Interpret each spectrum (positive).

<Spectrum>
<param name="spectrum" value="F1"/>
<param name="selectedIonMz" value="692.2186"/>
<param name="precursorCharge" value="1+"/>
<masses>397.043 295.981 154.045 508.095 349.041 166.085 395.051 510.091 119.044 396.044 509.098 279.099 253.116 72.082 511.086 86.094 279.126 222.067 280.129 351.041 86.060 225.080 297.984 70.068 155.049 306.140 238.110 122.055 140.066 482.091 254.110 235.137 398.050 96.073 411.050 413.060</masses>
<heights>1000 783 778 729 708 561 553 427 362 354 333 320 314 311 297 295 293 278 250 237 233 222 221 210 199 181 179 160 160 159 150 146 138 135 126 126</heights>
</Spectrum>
Fragments with one fitting formula: 86.060 C4H8NO+, 72.082 C4H10N+. tR 1.8 min.

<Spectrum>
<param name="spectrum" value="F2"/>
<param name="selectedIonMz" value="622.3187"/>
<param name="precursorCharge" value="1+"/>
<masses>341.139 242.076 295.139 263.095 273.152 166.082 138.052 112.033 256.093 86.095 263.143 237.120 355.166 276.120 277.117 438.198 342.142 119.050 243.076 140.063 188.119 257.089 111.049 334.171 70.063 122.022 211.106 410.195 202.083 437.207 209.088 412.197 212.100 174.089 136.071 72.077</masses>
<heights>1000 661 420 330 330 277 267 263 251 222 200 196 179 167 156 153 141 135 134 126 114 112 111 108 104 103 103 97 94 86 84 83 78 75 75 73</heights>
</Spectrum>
Fragments with one fitting formula: 86.095 C5H12N+. tR 2.0 min.

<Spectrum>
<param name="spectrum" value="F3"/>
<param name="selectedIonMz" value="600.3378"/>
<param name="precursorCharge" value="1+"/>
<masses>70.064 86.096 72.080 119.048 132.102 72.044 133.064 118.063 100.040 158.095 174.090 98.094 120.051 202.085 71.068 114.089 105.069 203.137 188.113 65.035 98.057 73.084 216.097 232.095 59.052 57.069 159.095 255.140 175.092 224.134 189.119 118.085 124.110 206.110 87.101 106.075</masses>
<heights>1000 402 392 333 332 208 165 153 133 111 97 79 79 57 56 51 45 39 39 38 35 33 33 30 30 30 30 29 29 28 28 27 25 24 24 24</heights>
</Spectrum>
Fragments with one fitting formula: 100.040 C4H6NO2+, 86.096 C5H12N+, 72.080 C4H10N+, 72.044 C3H6NO+, 70.064 C4H8N+. tR 2.0 min.

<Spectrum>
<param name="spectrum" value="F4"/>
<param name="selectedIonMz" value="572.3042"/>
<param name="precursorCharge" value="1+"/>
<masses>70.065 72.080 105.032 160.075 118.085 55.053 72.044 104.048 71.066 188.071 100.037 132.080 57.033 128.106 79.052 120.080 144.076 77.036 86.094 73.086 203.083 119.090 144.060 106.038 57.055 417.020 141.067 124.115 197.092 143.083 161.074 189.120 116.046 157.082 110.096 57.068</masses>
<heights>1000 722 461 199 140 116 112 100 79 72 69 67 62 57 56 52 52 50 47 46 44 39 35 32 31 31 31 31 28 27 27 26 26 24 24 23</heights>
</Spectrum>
Fragments with one fitting formula: 118.085 C5H12NO2+, 72.080 C4H10N+, 72.044 C3H6NO+, 70.065 C4H8N+, 57.033 C3H5O+, 55.053 C4H7+. tR 1.8 min.

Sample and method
Organism or sample type: Antarctic bacteria
Mass spectrometer: Agilent QTOF
Medium: CGA
Data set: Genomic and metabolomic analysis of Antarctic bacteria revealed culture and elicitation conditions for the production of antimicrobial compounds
Tags: Metabolome, Antarctic, Bacteria
